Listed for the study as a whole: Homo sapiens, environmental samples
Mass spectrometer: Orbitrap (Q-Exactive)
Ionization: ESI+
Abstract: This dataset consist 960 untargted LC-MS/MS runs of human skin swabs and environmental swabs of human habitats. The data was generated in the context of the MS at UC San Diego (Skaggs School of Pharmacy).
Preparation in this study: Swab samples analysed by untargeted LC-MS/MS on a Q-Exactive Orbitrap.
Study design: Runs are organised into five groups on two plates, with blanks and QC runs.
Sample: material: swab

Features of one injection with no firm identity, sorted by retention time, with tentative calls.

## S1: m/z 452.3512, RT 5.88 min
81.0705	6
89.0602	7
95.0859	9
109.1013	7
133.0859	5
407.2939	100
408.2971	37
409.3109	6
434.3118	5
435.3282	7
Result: Best ion formula, uncertain: C30H46NO2+. Estimated probability 0.80.
Peak assignments: 409.3109: C28H41O2+ (loss of C2H5N); 407.2939: C28H39O2+ (loss of C2H7N); 109.1013: C8H13+; 95.0859: C7H11+; 81.0705: C6H9+

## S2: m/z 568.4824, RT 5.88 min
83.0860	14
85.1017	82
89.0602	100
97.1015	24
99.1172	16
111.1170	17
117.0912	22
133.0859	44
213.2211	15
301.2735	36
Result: Fragments with one fitting formula: 117.0912 C6H13O2+, 111.1170 C8H15+, 99.1172 C7H15+, 97.1015 C7H13+, 89.0602 C4H9O2+, 85.1017 C6H13+, 83.0860 C6H11+. Often a marker: 89.0602 (polyethylene glycol unit); isomers are possible. No confident formula. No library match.

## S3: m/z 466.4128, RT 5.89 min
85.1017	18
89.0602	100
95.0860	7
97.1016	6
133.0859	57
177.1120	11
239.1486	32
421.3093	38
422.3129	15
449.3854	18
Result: Mass differences fit NH3 to 449.3854. Fragments with one fitting formula: 97.1016 C7H13+, 95.0860 C7H11+, 89.0602 C4H9O2+, 85.1017 C6H13+. Often a marker: 89.0602 (polyethylene glycol unit); isomers are possible. No confident formula. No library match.

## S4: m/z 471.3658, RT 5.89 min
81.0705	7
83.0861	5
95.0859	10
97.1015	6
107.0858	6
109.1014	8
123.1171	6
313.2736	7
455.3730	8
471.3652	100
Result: Best ion formula, uncertain: C27H51O6+. Another ion of the same compound would help confirm this. Estimated probability 0.50.
Peak assignments: 471.3652: C27H51O6+ (precursor); 313.2736: C19H37O3+ (loss of C8H14O3); 123.1171: C9H15+; 109.1014: C8H13+; 107.0858: C8H11+; 97.1015: C7H13+; 95.0859: C7H11+; 83.0861: C6H11+; 81.0705: C6H9+

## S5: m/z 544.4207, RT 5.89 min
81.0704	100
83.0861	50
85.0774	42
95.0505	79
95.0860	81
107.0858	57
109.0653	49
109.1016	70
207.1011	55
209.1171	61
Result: The ion is C30H58NO7+. This scan alone may not settle the call.

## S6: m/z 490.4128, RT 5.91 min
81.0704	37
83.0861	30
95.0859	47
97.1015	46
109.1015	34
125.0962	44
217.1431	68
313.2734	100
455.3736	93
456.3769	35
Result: Fragments with one fitting formula: 109.1015 C8H13+, 97.1015 C7H13+, 95.0859 C7H11+, 83.0861 C6H11+, 81.0704 C6H9+. No confident formula. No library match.

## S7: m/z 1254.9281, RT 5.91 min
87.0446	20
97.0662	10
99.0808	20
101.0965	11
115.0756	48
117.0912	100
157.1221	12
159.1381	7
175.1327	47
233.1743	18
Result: [M+NH4]+ of C63H128O22, probably CC(O)COC(C)COC(C)COC(C)COC(C)COC(C)COC(C)COC(C)COC(C)COC(C)COC(C)COC(C)COC(C)COC(C)COC(C)COC(C)COC(C)COC(C)COC(C)COC(C)COC(C)CO. Estimated probability 0.76.
Chance of each structure for C63H128O22 [M+NH4]+: CC(O)COC(C)COC(C)COC(C)COC(C)COC(C)COC(C)COC(C)COC(C)COC(C)COC(C)COC(C)COC(C)COC(C)COC(C)COC(C)COC(C)COC(C)COC(C)COC(C)COC(C)CO 0.76; not listed 0.24
Peak assignments: 233.1743: C12H25O4+; 175.1327: C9H19O3+; 159.1381: C9H19O2+; 157.1221: C9H17O2+; 117.0912: C6H13O2+; 115.0756: C6H11O2+; 101.0965: C6H13O+; 99.0808: C6H11O+; 87.0446: C4H7O2+

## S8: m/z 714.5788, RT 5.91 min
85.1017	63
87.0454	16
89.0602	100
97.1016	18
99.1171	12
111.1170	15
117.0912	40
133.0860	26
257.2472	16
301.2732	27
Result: Fragments with one fitting formula: 117.0912 C6H13O2+, 111.1170 C8H15+, 99.1171 C7H15+, 97.1016 C7H13+, 89.0602 C4H9O2+, 85.1017 C6H13+. Often a marker: 89.0602 (polyethylene glycol unit); isomers are possible. No confident formula. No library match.

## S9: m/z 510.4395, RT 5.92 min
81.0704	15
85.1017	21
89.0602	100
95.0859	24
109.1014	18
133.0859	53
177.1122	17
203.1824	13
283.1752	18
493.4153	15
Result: Fragments with one fitting formula: 109.1014 C8H13+, 95.0859 C7H11+, 89.0602 C4H9O2+, 85.1017 C6H13+, 81.0704 C6H9+. Often a marker: 89.0602 (polyethylene glycol unit); isomers are possible. No confident formula. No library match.

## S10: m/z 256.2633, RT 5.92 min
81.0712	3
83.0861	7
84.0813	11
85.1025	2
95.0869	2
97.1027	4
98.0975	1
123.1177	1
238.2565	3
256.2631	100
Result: The ion is C16H34NO+. This scan alone may not settle the call. Estimated probability 0.93.
Peak assignments: 256.2631: C16H34NO+ (precursor); 123.1177: C9H15+ (loss of C7H19NO); 84.0813: C5H10N+ (loss of C11H24O); 83.0861: C6H11+ (loss of C10H23NO)

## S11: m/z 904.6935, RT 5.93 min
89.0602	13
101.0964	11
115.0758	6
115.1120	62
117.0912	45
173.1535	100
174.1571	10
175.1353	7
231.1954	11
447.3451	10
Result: Best ion formula, uncertain: C46H98NO15+. Likely class: Organooxygen compounds. Estimated probability 0.66.
Chance of each structure for C46H94O15 [M+NH4]+: CCCCOCC(C)OCC(C)OCC(C)OCC(C)OCC(C)OCC(C)OCC(C)OCC(C)OCC(C)OCC(C)OCC(C)OCC(C)OCC(C)OCC(C)O 0.43; CCCCOC(C)COC(C)COC(C)COC(C)COC(C)COC(C)COC(C)COC(C)COC(C)COC(C)COC(C)COC(C)COC(C)COC(C)CO 0.09; not listed 0.48
Peak assignments: 447.3451: C28H47O4+; 231.1954: C13H27O3+; 173.1535: C10H21O2+; 117.0912: C6H13O2+; 115.1120: C7H15O+; 115.0758: C6H11O2+; 101.0964: C6H13O+; 89.0602: C4H9O2+

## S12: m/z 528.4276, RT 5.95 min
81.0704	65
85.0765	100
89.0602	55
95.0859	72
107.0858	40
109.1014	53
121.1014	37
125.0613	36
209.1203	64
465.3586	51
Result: Fragments with one fitting formula: 109.1014 C8H13+, 107.0858 C8H11+, 95.0859 C7H11+, 89.0602 C4H9O2+, 85.0765 C4H9N2+, 81.0704 C6H9+. Often a marker: 89.0602 (polyethylene glycol unit); isomers are possible. No confident formula. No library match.

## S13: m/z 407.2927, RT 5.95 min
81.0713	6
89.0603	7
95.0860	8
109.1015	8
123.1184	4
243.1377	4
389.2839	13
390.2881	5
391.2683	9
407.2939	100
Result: Fragments with one fitting formula: 109.1015 C8H13+, 95.0860 C7H11+, 89.0603 C4H9O2+. Often a marker: 89.0603 (polyethylene glycol unit); isomers are possible. No confident formula. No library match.

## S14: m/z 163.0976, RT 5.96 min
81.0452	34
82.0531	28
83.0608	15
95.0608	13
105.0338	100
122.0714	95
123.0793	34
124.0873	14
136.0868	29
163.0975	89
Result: The ion is C8H11N4+. Estimated probability 1.00.
Peak assignments: 163.0975: C8H11N4+ (precursor); 136.0868: C7H10N3+ (loss of HCN); 124.0873: C6H10N3+ (loss of C2HN); 122.0714: C6H8N3+ (loss of C2H3N); 95.0608: C5H7N2+ (loss of C3H4N2); 83.0608: C4H7N2+ (loss of C4H4N2); 81.0452: C4H5N2+ (loss of C4H6N2)

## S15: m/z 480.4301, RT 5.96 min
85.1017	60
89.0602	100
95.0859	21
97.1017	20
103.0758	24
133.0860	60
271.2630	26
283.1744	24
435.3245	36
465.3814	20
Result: Fragments with one fitting formula: 103.0758 C5H11O2+, 97.1017 C7H13+, 95.0859 C7H11+, 89.0602 C4H9O2+, 85.1017 C6H13+. Often a marker: 89.0602 (polyethylene glycol unit); isomers are possible. No confident formula. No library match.

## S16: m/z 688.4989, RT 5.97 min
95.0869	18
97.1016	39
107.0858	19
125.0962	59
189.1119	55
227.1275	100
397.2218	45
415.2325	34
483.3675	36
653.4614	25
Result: Best ion formula, uncertain: C37H70NO10+.
Peak assignments: 653.4614: C37H65O9+ (loss of H2O + NH3); 483.3675: C28H51O6+; 415.2325: C21H35O8+; 227.1275: C12H19O4+; 189.1119: C9H17O4+; 107.0858: C8H11+; 97.1016: C7H13+

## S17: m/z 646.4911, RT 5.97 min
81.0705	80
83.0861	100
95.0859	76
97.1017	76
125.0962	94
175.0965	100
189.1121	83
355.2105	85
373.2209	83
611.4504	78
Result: Fragments with one fitting formula: 97.1017 C7H13+, 95.0859 C7H11+, 81.0705 C6H9+. No confident formula. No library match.

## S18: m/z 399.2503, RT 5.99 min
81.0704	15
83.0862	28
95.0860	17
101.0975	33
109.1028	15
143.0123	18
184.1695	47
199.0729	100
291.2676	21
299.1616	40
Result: [M+H]+ of C18H39O7P; best candidate, uncertain: Tri(butoxyethyl)phosphate, CCCCOCCOP(=O)(OCCOCCCC)OCCOCCCC. Likely class: Organic phosphoric acids and derivatives. Estimated probability 0.58.
Chance of each structure for C18H39O7P [M+H]+: Tri(butoxyethyl)phosphate, CCCCOCCOP(=O)(OCCOCCCC)OCCOCCCC 0.58; tris[1-(2-methylpropoxy)ethyl] phosphate, CC(C)COC(C)OP(=O)(OC(C)OCC(C)C)OC(C)OCC(C)C 0.04; not listed 0.38
Peak assignments: 299.1616: C12H28O6P+ (loss of C6H12O); 199.0729: C6H16O5P+; 95.0860: C7H11+; 83.0862: C6H11+; 81.0704: C6H9+

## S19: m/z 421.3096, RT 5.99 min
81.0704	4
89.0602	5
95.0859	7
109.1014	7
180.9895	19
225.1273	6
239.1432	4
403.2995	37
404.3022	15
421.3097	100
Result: Best ion formula, uncertain: C29H41O2+. Estimated probability 0.82.
Peak assignments: 421.3097: C29H41O2+ (precursor); 403.2995: C29H39O+ (loss of H2O); 239.1432: C17H19O+ (loss of C12H22O); 225.1273: C16H17O+ (loss of C13H24O); 109.1014: C8H13+; 95.0859: C7H11+; 81.0704: C6H9+

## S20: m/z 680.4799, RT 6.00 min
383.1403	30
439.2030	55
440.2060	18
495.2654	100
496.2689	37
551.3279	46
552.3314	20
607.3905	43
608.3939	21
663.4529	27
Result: [M+NH4]+ of C42H63O4P, probably Tris(2,4-di-tert-butylphenyl)phosphate, CC(C)(C)c1ccc(OP(=O)(Oc2ccc(C(C)(C)C)cc2C(C)(C)C)Oc2ccc(C(C)(C)C)cc2C(C)(C)C)c(C(C)(C)C)c1. Likely class: Organic phosphoric acids and derivatives. Estimated probability 0.85.
Chance of each structure for C42H63O4P [M+NH4]+: Tris(2,4-di-tert-butylphenyl)phosphate, CC(C)(C)c1ccc(OP(=O)(Oc2ccc(C(C)(C)C)cc2C(C)(C)C)Oc2ccc(C(C)(C)C)cc2C(C)(C)C)c(C(C)(C)C)c1 0.85; not listed 0.15
Peak assignments: 663.4529: C42H64O4P+ (loss of NH3); 607.3905: C38H56O4P+ (loss of C4H11N); 551.3279: C34H48O4P+ (loss of C8H19N); 495.2654: C30H40O4P+ (loss of C12H27N); 439.2030: C26H32O4P+; 383.1403: C22H24O4P+

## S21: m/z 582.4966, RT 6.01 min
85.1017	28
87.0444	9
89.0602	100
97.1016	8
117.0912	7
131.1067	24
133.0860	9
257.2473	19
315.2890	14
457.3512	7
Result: Fragments with one fitting formula: 131.1067 C7H15O2+, 117.0912 C6H13O2+, 97.1016 C7H13+, 89.0602 C4H9O2+, 87.0444 C4H7O2+, 85.1017 C6H13+. Often a marker: 89.0602 (polyethylene glycol unit); isomers are possible. No confident formula. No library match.

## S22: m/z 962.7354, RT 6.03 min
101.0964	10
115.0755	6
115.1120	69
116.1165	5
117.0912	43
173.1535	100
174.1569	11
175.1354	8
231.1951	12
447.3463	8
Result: Best ion formula, uncertain: C49H104NO16+. Estimated probability 0.50.
Chance of each structure for C49H100O16 [M+NH4]+: CCCCOCC(C)OCC(C)OCC(C)OCC(C)OCC(C)OCC(C)OCC(C)OCC(C)OCC(C)OCC(C)OCC(C)OCC(C)OCC(C)OCC(C)OCC(C)O (in silico) 0.13; not listed 0.87
Peak assignments: 447.3463: C28H47O4+; 231.1951: C13H27O3+; 173.1535: C10H21O2+; 117.0912: C6H13O2+; 115.1120: C7H15O+; 115.0755: C6H11O2+; 101.0964: C6H13O+

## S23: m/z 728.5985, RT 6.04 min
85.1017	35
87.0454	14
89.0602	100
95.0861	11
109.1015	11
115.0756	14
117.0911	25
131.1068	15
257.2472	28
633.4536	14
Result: Fragments with one fitting formula: 131.1068 C7H15O2+, 117.0911 C6H13O2+, 115.0756 C6H11O2+, 109.1015 C8H13+, 95.0861 C7H11+, 89.0602 C4H9O2+, 85.1017 C6H13+. Often a marker: 89.0602 (polyethylene glycol unit); isomers are possible. Ranked ion formulas (unconfirmed): C49H78NO3+, score 0.09. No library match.

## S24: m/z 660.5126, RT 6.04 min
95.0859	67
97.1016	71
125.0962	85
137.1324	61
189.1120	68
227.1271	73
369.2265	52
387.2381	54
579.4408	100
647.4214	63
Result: Fragments with one fitting formula: 137.1324 C10H17+, 97.1016 C7H13+, 95.0859 C7H11+. No confident formula. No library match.

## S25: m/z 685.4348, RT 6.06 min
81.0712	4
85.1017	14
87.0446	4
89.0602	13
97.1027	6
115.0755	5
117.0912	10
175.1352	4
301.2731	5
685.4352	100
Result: Best ion formula, uncertain: C42H63NaO4P+. This scan alone may not settle the call.

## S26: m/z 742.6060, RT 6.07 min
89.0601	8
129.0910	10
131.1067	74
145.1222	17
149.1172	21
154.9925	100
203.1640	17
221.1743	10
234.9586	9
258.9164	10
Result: Best ion formula, uncertain: C39H84NO11+. This scan alone may not settle the call. Estimated probability 0.66.
Peak assignments: 221.1743: C11H25O4+; 203.1640: C11H23O3+; 149.1172: C7H17O3+; 145.1222: C8H17O2+; 131.1067: C7H15O2+; 129.0910: C7H13O2+

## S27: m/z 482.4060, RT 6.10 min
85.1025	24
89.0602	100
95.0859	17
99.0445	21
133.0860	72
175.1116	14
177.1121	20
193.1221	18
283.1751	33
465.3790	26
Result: Ion C25H56NO7+, likely [M+NH4]+ of C25H52O7; structure open. This scan alone may not settle the call. Estimated probability 0.78.
Chance of each structure for C25H52O7 [M+NH4]+: CCCCCCCCCCCCCOCCOCCOCCOCCOCCOCCO 0.28; CC(C)CCCCCCCCCCOCCOCCOCCOCCOCCOCCO 0.09; not listed 0.63
Peak assignments: 465.3790: C25H53O7+ (loss of NH3); 283.1751: C12H27O7+ (loss of C13H29N); 193.1221: C12H17O2+; 175.1116: C12H15O+; 99.0445: C5H7O2+; 95.0859: C7H11+

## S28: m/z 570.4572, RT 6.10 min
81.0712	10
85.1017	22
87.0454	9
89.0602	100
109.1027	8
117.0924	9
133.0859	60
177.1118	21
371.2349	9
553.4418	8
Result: Ion C29H64NO9+, likely [M+NH4]+ of C29H60O9; structure open. Likely class: Organooxygen compounds. This scan alone may not settle the call. Estimated probability 0.88.
Chance of each structure for C29H60O9 [M+NH4]+: CCCCCCCCCCCC(C)OCCOCCOCCOCCOCCOCCOCCOCCO 0.21; CCCCCCCCCCCCCOCCOCCOCCOCCOCCOCCOCCOCCO 0.11; CCCCCCCCCCC(CC)OCCOCCOCCOCCOCCOCCOCCOCCO (in silico) 0.03; CCCCCCC(CCCCCC)OCCOCCOCCOCCOCCOCCOCCOCCO (in silico) 0.03; not listed 0.62
Peak assignments: 177.1118: C8H17O4+; 89.0602: C4H9O2+; 85.1017: C6H13+

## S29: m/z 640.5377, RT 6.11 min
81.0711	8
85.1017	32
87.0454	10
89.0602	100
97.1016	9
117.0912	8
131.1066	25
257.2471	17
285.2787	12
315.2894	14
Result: Ion C34H74NO9+, likely [M+NH4]+ of C34H70O9; structure open. Likely class: Organooxygen compounds. Estimated probability 0.94.
Chance of each structure for C34H70O9 [M+NH4]+: CCCCCCCCCCCCOCC(C)OCC(C)OCC(C)OCC(C)OCC(C)OCC(C)OCCOCCO 0.10; not listed 0.90
Peak assignments: 315.2894: C19H39O3+; 285.2787: C18H37O2+; 257.2471: C16H33O2+; 131.1066: C7H15O2+; 117.0912: C6H13O2+; 97.1016: C7H13+; 85.1017: C6H13+

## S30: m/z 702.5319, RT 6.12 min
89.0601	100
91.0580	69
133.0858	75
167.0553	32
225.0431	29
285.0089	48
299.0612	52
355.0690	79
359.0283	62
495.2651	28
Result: Best ion formula, uncertain: C35H76NO12+.

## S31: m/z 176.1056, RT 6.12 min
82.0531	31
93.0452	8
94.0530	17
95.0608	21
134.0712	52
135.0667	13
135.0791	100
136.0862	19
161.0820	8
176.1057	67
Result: Fragments with one fitting formula: 161.0820 C8H9N4+, 134.0712 C7H8N3+. No confident formula. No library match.

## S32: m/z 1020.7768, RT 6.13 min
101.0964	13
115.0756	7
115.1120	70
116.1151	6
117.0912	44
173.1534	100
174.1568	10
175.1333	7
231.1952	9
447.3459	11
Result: Best ion formula, uncertain: C52H110NO17+. Estimated probability 0.64.
Chance of each structure for C52H106O17 [M+NH4]+: CCCCOCC(C)OCC(C)OCC(C)OCC(C)OCC(C)OCC(C)OCC(C)OCC(C)OCC(C)OCC(C)OCC(C)OCC(C)OCC(C)OCC(C)OCC(C)OCC(C)O 0.48; not listed 0.52
Peak assignments: 447.3459: C28H47O4+; 231.1952: C13H27O3+; 175.1333: C9H19O3+; 173.1534: C10H21O2+; 117.0912: C6H13O2+; 115.1120: C7H15O+; 115.0756: C6H11O2+; 101.0964: C6H13O+

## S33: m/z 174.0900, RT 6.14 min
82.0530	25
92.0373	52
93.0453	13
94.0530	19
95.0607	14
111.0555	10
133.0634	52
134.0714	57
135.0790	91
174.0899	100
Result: Fragments with one fitting formula: 134.0714 C7H8N3+. No confident formula. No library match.

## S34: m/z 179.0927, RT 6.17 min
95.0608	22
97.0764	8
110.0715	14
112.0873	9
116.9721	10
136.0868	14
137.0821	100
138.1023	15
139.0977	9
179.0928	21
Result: Ion C8H11N4O+, likely [M+H]+ of C8H10N4O; structure open. Estimated probability 0.84.
Peak assignments: 179.0928: C8H11N4O+ (precursor); 137.0821: C6H9N4+ (loss of C2H2O); 136.0868: C7H10N3+ (loss of HNCO); 112.0873: C5H10N3+ (loss of C3HNO); 110.0715: C5H8N3+ (loss of C3H3NO); 97.0764: C5H9N2+ (loss of C3H2N2O); 95.0608: C5H7N2+ (loss of C3H4N2O)
